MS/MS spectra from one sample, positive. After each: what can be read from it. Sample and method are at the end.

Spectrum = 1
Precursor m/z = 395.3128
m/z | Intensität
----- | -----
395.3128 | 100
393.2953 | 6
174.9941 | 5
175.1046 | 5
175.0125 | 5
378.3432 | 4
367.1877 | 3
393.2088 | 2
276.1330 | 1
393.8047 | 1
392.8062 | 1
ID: Ion formula probably C24H43O4+. This scan alone may not settle the call. RT 8.2 min.

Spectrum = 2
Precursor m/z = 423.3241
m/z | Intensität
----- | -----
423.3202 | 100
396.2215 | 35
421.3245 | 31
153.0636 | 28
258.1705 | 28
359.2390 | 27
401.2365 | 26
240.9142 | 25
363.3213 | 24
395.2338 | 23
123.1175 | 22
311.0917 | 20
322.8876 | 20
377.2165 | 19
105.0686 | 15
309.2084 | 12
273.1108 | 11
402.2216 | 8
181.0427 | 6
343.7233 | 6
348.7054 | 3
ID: Ion formula probably C27H44NaO2+. This ion alone may not settle the call. Some main peaks are unassigned, so the spectrum may be mixed. RT 8.2 min.

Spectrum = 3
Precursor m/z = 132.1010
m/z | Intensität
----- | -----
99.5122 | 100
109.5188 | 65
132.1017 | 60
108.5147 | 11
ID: Ion formula probably C6H14NO2+. This scan alone may not settle the call. Some main peaks are unassigned, so the spectrum may be mixed. RT 8.2 min.

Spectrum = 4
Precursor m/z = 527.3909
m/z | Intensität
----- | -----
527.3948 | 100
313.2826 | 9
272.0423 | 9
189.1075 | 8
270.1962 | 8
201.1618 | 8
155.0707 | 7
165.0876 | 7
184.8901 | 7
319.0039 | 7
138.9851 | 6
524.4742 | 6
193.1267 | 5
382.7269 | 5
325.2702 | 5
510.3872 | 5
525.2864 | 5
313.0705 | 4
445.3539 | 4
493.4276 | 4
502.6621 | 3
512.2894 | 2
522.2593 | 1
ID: The ion is C28H56NaO7+. This ion alone may not settle the call. RT 8.2 min.

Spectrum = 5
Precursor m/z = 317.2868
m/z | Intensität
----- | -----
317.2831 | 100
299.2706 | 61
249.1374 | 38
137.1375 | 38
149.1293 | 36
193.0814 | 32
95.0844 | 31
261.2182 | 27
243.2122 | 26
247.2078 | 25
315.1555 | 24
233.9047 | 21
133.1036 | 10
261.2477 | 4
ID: Ion formula probably C22H37O+. This scan alone may not settle the call. RT 8.3 min.

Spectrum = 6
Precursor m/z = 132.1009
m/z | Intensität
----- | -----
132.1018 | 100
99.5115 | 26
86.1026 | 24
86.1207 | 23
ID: The ion is C6H14NO2+. This scan alone may not settle the call. RT 8.3 min.

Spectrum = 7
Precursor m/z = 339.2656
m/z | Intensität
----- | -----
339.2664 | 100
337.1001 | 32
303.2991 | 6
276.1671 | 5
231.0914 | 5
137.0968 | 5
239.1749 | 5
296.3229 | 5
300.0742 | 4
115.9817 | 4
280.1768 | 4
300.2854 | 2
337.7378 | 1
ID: Ion formula probably C22H36NaO+. This ion alone may not settle the call. RT 8.3 min.

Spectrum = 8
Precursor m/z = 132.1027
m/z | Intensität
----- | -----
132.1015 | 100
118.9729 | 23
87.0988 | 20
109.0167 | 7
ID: Ion formula probably C6H14NO2+. RT 8.3 min.

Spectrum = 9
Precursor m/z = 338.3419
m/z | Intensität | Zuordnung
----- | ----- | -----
338.3426 | 100 | precursor
321.3155 | 18 | C22H41O+ (loss of NH3)
322.3170 | 6 | 
303.3063 | 4 | C22H39+ (loss of H2O + NH3)
156.1370 | 3 | C9H18NO+ (loss of C13H26)
212.1987 | 3 | C13H26NO+ (loss of C9H18)
97.1018 | 3 | C7H13+
282.2747 | 2 | 
149.1367 | 2 | 
125.1315 | 2 | C9H17+
183.2177 | 1 | 
123.1298 | 1 | 
254.2477 | 1 | C16H32NO+ (loss of C6H12)
111.1130 | 1 | 
209.1917 | 1 | C14H25O+ (loss of C8H19N)
193.0504 | 1 | 
180.1861 | 1 | 
114.0949 | 1 | 
137.1394 | 1 | 
173.1334 | 1 | 
163.1490 | 1 | C12H19+ (loss of C10H25NO)
207.2108 | 1 | C15H27+ (loss of C7H17NO)
86.0574 | 1 | 
113.1351 | 1 | 
135.1184 | 1 | C10H15+
153.1281 | 1 | C10H17O+ (loss of C12H27N)
84.0812 | 1 | C5H10N+
107.1034 | 1 | 
ID: Probably FA 22:1 amide, C22H43NO, as [M+H]+. RT 8.4 min.

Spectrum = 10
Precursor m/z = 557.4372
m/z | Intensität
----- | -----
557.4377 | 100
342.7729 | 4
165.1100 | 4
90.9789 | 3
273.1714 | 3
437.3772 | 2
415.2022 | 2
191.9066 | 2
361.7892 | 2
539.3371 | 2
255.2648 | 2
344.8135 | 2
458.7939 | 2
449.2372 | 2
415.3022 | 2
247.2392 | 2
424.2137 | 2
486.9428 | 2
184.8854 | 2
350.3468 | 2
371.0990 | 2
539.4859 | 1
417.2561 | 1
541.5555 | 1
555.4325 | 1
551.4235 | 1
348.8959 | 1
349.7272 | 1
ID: Ion formula probably C30H62NaO7+. This ion alone may not settle the call. RT 8.4 min.

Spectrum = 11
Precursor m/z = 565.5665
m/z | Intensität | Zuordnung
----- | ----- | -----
565.5687 | 100 | precursor
282.2774 | 77 | C18H36NO+
310.3138 | 72 | C20H40NO+
311.3141 | 21 | 
281.2970 | 17 | C18H37N2+
327.3364 | 16 | C20H43N2O+
299.3068 | 14 | C18H39N2O+
309.3270 | 13 | C20H41N2+
283.2835 | 11 | 
328.3410 | 10 | 
300.3066 | 9 | 
81.0732 | 7 | 
101.0710 | 6 | C4H9N2O+
563.4904 | 6 | 
546.9771 | 5 | 
293.1757 | 5 | 
269.2155 | 5 | 
325.2702 | 4 | 
325.7887 | 4 | 
311.3582 | 4 | 
267.1151 | 3 | 
563.3026 | 3 | 
563.3735 | 3 | 
355.8345 | 3 | 
496.1508 | 3 | 
529.8292 | 3 | 
563.5760 | 3 | 
199.0670 | 3 | 
ID: [M+H]+ of C36H72N2O2; probably N-[2-(hexadecanoylamino)ethyl]octadecanamide, CCCCCCCCCCCCCCCCCC(=O)NCCNC(=O)CCCCCCCCCCCCCCC or a near isomer. RT 8.5 min.
Possible structures for C36H72N2O2 [M+H]+ (probability): N-[2-(hexadecanoylamino)ethyl]octadecanamide, CCCCCCCCCCCCCCCCCC(=O)NCCNC(=O)CCCCCCCCCCCCCCC 0.71; none of these 0.29

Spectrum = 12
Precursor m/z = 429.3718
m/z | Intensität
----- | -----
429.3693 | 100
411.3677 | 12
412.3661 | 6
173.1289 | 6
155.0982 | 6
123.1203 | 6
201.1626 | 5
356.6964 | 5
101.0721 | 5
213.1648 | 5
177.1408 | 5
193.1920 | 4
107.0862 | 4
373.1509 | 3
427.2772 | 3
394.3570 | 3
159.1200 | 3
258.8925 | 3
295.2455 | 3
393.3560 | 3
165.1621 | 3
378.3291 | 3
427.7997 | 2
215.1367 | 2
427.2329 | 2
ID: Ion formula probably C29H49O2+. This scan alone may not settle the call. RT 8.6 min.

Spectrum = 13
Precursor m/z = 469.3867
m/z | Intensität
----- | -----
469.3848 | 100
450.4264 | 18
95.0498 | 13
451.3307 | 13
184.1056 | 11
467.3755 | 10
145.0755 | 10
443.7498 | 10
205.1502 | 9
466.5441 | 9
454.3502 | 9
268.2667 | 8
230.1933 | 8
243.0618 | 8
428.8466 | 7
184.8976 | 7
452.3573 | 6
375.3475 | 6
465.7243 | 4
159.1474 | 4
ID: Ion formula probably C26H54NaO5+. This ion alone may not settle the call. RT 8.6 min.

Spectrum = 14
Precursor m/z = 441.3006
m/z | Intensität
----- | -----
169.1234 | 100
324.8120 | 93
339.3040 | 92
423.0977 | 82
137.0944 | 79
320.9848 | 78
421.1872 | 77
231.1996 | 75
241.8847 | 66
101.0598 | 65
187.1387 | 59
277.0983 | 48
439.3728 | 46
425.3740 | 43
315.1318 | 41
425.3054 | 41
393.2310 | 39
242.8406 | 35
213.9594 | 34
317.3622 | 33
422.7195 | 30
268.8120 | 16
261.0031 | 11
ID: Ion formula probably C26H42NaO4+. This ion alone may not settle the call. RT 8.7 min.

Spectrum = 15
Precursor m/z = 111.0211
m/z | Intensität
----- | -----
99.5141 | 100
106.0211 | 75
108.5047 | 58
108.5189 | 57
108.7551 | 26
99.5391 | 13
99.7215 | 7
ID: Ion formula probably C2H8O3P+. This scan alone may not settle the call. Some main peaks are unassigned, so the spectrum may be mixed. RT 8.8 min.

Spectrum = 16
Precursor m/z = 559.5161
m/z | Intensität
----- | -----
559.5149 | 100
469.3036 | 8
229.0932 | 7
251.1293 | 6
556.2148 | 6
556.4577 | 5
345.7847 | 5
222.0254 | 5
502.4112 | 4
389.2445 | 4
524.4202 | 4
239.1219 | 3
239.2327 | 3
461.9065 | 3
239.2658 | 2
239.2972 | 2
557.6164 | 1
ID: Ion formula probably C34H68N2NaO2+. This ion alone may not settle the call. RT 8.8 min.

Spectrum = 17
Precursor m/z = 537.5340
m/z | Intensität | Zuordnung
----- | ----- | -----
537.5354 | 100 | precursor
282.2788 | 97 | C18H36NO+
281.2949 | 24 | C18H37N2+
299.3045 | 23 | C18H39N2O+
283.2817 | 13 | 
300.3058 | 3 | 
284.2900 | 2 | 
310.3046 | 2 | 
ID: [M+H]+ of C34H68N2O2; a weak lead is N-[2-(hexadecanoylamino)ethyl]hexadecanamide, CCCCCCCCCCCCCCCC(=O)NCCNC(=O)CCCCCCCCCCCCCCC or something close to it. RT 8.9 min.
Possible structures for C34H68N2O2 [M+H]+ (probability): N-[2-(hexadecanoylamino)ethyl]hexadecanamide, CCCCCCCCCCCCCCCC(=O)NCCNC(=O)CCCCCCCCCCCCCCC 0.68; none of these 0.32

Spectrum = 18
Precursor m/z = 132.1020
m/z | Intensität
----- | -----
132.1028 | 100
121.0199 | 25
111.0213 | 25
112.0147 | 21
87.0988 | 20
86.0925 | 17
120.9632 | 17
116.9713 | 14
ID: The ion is C6H14NO2+. Some main peaks are unassigned, so the spectrum may be mixed. RT 8.9 min.

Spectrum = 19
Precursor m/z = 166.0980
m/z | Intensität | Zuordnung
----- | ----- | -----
124.0864 | 100 | C6H10N3+ (loss of C2H2O)
149.0681 | 45 | 
95.0581 | 32 | 
ID: Ion C8H12N3O+, likely [M+H]+ of C8H11N3O; structure open. RT 8.9 min.
Possible structures for C8H11N3O [M+H]+ (probability): CC(=O)Nc1cc(C)cc(N)n1 (in silico) 0.06; 4-(1-methylpyrazol-4-yl)pyrrolidin-2-one, Cn1cc(C2CNC(=O)C2)cn1 0.05; none of these 0.89

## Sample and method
Sample origin: Homo sapiens
MS platform: maXis
Preparation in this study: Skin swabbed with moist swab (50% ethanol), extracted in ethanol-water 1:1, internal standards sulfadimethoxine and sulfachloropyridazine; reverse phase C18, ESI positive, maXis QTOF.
Clinical group: healthy
Extract: ethanol-water 1:1
Method: C18 reverse phase, ESI positive, maXis
Material: facial skin swab
Title: Shiseido skin samples
Keywords: skin, beauty products
